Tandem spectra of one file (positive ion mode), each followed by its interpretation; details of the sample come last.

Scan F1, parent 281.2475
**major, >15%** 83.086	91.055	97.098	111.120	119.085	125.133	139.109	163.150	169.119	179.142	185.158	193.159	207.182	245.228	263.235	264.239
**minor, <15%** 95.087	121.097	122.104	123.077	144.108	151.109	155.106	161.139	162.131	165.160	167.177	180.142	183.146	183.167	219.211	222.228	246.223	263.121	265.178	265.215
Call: Composition C18H33O2+; not identified further. RT = 6.2 min

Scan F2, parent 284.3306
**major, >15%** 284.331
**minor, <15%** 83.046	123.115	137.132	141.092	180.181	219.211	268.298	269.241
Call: Composition C19H42N+; not identified further. RT = 6.2 min

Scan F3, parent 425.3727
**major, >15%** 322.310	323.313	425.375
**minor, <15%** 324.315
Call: Tentatively CCCCCCCCC=CCCCCCCCC(=O)NCCC[N+](C)(C)CC(=O)[O-] or a related isomer (C25H48N2O3, [M+H]+). RT = 6.0 min.
Chance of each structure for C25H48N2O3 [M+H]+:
  CCCCCCCCC=CCCCCCCCC(=O)NCCC[N+](C)(C)CC(=O)[O-] (69%)
  something else (31%)
Fragment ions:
  m/z 425.375 C25H49N2O3+ precursor
  m/z 322.310 C21H40NO+

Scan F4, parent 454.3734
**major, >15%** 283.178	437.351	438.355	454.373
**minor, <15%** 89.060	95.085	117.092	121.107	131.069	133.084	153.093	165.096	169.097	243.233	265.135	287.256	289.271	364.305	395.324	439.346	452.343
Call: Composition C23H52NO7+; not identified further. A better scan would help confirm this. RT = 6.3 min

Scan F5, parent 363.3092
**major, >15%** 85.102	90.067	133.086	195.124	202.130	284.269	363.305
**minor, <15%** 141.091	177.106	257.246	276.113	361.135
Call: Ranked ion formulas (unconfirmed): C20H43O5+ 0.51. Top candidate: [M+H]+ of C20H42O5. If C20H43O5+: fragments: 257.246 C16H33O2+, 195.124 C8H19O5+, 141.091 C8H13O2+, 85.102 C6H13+. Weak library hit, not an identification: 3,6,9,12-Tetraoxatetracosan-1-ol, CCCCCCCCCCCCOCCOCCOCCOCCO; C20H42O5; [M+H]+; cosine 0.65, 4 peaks. RT = 6.0 min

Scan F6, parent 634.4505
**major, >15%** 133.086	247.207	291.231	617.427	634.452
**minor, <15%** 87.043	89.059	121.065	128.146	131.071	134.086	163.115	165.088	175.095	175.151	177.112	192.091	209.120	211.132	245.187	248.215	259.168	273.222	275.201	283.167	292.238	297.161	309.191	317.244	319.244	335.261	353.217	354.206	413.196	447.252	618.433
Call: [M+NH4]+ of C33H60O10; best candidate, uncertain: Nonoxynol-9, CCCCCCCCCc1ccc(OCCOCCOCCOCCOCCOCCOCCOCCOCCO)cc1. Class: Phenol ethers. RT = 6.4 min.
Chance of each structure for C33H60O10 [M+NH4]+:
  Nonoxynol-9, CCCCCCCCCc1ccc(OCCOCCOCCOCCOCCOCCOCCOCCOCCO)cc1 (51%)
  CCC(C)CCC(CC)c1ccc(OCCOCCOCCOCCOCCOCCOCCOCCOCCO)cc1 (7%)
  CCC(C)CC(C)(CC)c1ccc(OCCOCCOCCOCCOCCOCCOCCOCCOCCO)cc1 (6%)
  CCCCCCC(C)(C)c1ccc(OCCOCCOCCOCCOCCOCCOCCOCCOCCO)cc1 (5%)
  something else (31%)
Fragment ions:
  m/z 634.452 C33H64NO10+ precursor
  m/z 617.427 C33H61O10+ loss of NH3
  m/z 353.217 C16H33O8+
  m/z 335.261 C24H33N+•
  m/z 319.244 C24H31+
  m/z 309.191 C14H29O7+
  m/z 292.238 C19H32O2+•
  m/z 291.231 C19H31O2+
  m/z 283.167 C19H23O2+
  m/z 275.201 C18H27O2+
  m/z 273.222 C19H29O+
  m/z 259.168 C17H23O2+
  m/z 247.207 C17H27O+
  m/z 211.132 C12H19O3+
  m/z 209.120 C15H15N+•
  m/z 177.112 C8H17O4+
  m/z 175.095 C8H15O4+
  m/z 133.086 C6H13O3+
  m/z 131.071 C6H11O3+
  m/z 121.065 C8H9O+
  m/z 89.059 C4H9O2+
  m/z 87.043 C4H7O2+

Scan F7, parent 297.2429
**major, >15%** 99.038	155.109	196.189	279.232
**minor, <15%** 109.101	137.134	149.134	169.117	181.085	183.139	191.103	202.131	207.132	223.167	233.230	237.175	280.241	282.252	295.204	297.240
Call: Ion C18H33O3+, likely [M+H]+ of C18H32O3; structure open. RT = 6.3 min.
Fragment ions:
  m/z 297.240 C18H33O3+ precursor
  m/z 279.232 C18H31O2+ loss of H2O
  m/z 109.101 C8H13+

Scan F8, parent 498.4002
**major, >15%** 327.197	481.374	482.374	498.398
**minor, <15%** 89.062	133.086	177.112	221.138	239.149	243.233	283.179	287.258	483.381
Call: Ion C25H56NO8+, likely [M+NH4]+ of C25H52O8; structure open. RT = 6.3 min.
Chance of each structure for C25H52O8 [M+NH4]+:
  CCCCCCCCCCCOCCOCCOCCOCCOCCOCCOCCO (50%)
  something else (50%)
Fragment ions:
  m/z 498.398 C25H56NO8+ precursor
  m/z 481.374 C25H53O8+ loss of NH3
  m/z 243.233 C15H31O2+
  m/z 239.149 C10H23O6+
  m/z 221.138 C10H21O5+
  m/z 177.112 C8H17O4+
  m/z 133.086 C6H13O3+

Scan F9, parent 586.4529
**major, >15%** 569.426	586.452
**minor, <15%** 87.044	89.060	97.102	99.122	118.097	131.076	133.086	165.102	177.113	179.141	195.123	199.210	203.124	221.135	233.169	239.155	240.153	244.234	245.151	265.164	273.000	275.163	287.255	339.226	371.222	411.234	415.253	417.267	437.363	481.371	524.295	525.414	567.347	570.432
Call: Tentative composition C29H64NO10+. RT = 6.2 min.
Chance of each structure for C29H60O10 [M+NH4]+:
  CCCCCCCCCCCOCCOCCOCCOCCOCCOCCOCCOCCOCCO (21%)
  something else (79%)
Fragment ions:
  m/z 586.452 C29H64NO10+ precursor
  m/z 569.426 C29H61O10+ loss of NH3
  m/z 481.371 C25H53O8+
  m/z 437.363 C27H49O4+
  m/z 415.253 C18H39O10+
  m/z 275.163 C17H23O3+
  m/z 265.164 C12H25O6+
  m/z 195.123 C8H19O5+
  m/z 177.113 C8H17O4+
  m/z 133.086 C6H13O3+
  m/z 97.102 C7H13+
  m/z 89.060 C4H9O2+
  m/z 87.044 C4H7O2+

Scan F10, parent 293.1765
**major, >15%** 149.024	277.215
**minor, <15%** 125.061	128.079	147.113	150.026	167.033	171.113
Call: Ion C17H25O4+, likely [M+H]+ of C17H24O4; structure open. Class: Benzene and substituted derivatives. A better scan would help confirm this. RT = 6.2 min.
Chance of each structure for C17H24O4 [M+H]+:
  CCCOC(=O)c1ccccc1C(=O)OC(C)CC(C)C (11%)
  2-(2,5-dimethylheptan-4-yloxycarbonyl)benzoic acid, CCC(C)C(CC(C)C)OC(=O)c1ccccc1C(=O)O (10%)
  monoisononyl phthalate, CC(C)CCCCCCOC(=O)c1ccccc1C(=O)O (9%)
  2-(2-methyloctan-4-yloxycarbonyl)benzoic acid, CCCCC(CC(C)C)OC(=O)c1ccccc1C(=O)O (4%)
  something else (66%)
Fragment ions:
  m/z 167.033 C8H7O4+
  m/z 149.024 C8H5O3+

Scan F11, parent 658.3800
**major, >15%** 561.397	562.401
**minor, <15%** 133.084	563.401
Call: Tentative composition C28H61NNaO12S+. This ion alone may not settle the call. RT = 6.2 min.
Fragment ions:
  m/z 561.397 C28H58NaO9+ loss of H3NO3S

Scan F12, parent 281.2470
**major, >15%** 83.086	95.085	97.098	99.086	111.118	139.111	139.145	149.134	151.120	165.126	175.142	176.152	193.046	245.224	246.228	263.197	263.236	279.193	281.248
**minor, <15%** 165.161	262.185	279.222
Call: Ion C18H33O2+, likely [M+H]+ of C18H32O2; structure open. RT = 6.1 min

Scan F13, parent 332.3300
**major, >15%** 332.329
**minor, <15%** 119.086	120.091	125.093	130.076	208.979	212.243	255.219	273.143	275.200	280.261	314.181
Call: Tentative composition C23H42N+. RT = 6.1 min

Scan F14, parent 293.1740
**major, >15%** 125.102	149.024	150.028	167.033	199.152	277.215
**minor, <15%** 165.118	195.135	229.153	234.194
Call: Tentative composition C17H25O4+. RT = 6.1 min

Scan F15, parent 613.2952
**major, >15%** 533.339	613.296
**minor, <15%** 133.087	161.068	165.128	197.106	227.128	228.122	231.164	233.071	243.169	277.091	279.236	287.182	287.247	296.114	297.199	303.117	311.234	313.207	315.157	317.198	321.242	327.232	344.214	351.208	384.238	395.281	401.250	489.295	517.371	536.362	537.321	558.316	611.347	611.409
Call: Neutral losses: SO3 to 533.339. Small ions: 165.128 C11H17O+. RT = 6.2 min

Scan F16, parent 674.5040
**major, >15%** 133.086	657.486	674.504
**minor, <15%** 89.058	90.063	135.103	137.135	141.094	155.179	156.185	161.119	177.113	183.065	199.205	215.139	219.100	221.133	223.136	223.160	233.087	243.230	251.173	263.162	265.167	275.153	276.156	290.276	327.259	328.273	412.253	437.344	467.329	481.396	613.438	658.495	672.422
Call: Composition C33H72NO12+; not identified further. Class: Organooxygen compounds. A better scan would help confirm this. RT = 6.2 min.
Fragment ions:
  m/z 674.504 C33H72NO12+ precursor
  m/z 437.344 C23H49O7+
  m/z 275.153 C16H21NO3+•
  m/z 265.167 C15H23NO3+•
  m/z 263.162 C16H23O3+
  m/z 243.230 C15H31O2+
  m/z 223.136 C16H17N+•
  m/z 221.133 C17H17+
  m/z 219.100 C13H15O3+
  m/z 199.205 C13H27O+
  m/z 183.065 C9H11O4+
  m/z 177.113 C8H17O4+
  m/z 161.119 C11H15N+•
  m/z 155.179 C11H23+
  m/z 133.086 C6H13O3+

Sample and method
Species: Homo sapiens
MS platform: maXis
Preparation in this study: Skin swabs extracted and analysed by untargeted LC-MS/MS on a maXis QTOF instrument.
Clinical group: psoriasis
Material: skin swab
Project: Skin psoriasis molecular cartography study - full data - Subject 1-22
